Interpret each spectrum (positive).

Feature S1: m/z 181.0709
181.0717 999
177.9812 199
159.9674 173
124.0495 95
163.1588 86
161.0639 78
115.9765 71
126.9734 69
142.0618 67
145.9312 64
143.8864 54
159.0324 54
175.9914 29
Ion formula C7H9N4O2+; adduct and structure open. A better scan would help confirm this. Observed at 1.6 min.

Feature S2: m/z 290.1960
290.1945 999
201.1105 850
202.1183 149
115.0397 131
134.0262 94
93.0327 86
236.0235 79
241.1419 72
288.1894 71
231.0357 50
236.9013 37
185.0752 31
Formula candidates: C14H28NO5+ (score 0.50, explains 58%). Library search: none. Observed at 2.2 min.

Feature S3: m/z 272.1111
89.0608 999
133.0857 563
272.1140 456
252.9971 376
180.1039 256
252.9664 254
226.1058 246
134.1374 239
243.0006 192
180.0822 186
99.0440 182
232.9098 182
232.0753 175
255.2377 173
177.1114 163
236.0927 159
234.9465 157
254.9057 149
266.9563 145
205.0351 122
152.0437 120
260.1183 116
Mass differences fit CH2O2 to 226.1058. By mass alone: 89.0608 C4H9O2+. Commonly read as 89.0608 (polyethylene glycol unit), though other structures fit. No confident formula. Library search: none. Observed at 2.9 min.

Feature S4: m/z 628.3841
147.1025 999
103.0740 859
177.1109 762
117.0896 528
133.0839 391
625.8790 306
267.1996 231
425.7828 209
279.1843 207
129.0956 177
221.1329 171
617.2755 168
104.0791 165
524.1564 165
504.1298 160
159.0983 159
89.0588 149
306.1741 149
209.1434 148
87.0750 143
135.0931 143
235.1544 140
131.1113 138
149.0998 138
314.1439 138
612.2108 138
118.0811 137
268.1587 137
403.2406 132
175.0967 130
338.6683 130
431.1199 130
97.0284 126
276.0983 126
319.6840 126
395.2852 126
By mass alone: 89.0588 C4H9O2+. No confident formula. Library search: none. Observed at 4.4 min.

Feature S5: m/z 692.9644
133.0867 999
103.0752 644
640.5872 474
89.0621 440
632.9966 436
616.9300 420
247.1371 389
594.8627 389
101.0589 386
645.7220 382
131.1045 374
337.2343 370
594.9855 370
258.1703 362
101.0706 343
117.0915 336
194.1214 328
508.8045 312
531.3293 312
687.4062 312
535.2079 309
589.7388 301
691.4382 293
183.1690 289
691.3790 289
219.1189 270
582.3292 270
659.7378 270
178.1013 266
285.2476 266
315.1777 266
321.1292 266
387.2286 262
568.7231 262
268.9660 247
Mass differences fit H3PO4 to 594.9855. By mass alone: 101.0706 C4H9N2O+. No confident formula. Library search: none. Observed at 5.9 min.

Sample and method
Organism or sample type: Homo sapiens
MS platform: maXis
Sample: extract: ethanol-water 1:1; clinical group: healthy; material: facial skin swab; method: C18 reverse phase, ESI positive, maXis
Project: Shiseido skin samples
